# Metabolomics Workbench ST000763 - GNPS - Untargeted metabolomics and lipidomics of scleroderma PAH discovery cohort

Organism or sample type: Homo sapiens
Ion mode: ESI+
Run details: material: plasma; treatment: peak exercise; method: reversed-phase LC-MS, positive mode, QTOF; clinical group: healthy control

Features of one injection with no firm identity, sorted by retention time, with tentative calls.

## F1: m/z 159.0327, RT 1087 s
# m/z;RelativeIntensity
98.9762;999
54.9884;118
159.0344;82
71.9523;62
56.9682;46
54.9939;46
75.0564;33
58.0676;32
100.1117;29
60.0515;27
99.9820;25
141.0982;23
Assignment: Likely inorganic or metal-containing ion. (p = 0.80)

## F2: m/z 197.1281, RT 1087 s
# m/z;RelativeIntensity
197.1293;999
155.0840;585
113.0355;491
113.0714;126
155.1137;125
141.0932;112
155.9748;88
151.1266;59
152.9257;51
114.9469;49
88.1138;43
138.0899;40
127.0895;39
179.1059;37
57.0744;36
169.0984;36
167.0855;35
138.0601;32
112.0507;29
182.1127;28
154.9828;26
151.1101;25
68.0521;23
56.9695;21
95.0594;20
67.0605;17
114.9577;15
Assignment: Ion formula probably C10H17N2O2+. This scan alone may not settle the call.

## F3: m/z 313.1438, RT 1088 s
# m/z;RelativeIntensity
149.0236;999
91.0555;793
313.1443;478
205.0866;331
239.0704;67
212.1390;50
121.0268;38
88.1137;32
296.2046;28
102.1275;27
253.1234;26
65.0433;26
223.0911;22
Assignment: Likely Benzyl butyl phthalate, CCCCOC(=O)c1ccccc1C(=O)OCc1ccccc1 or a close isomer (C19H20O4, [M+H]+). Class: Benzene and substituted derivatives. This scan alone may not settle the call. (p = 0.80).
Assigned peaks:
  149.0236 = C8H5O3+
  205.0866 = C12H13O3+
  239.0704 = C15H11O3+ (C4H10O lost)
  313.1443 = C19H21O4+ (precursor)
Chance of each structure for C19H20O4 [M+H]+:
  Benzyl butyl phthalate, CCCCOC(=O)c1ccccc1C(=O)OCc1ccccc1 (80%)
  not listed (20%)
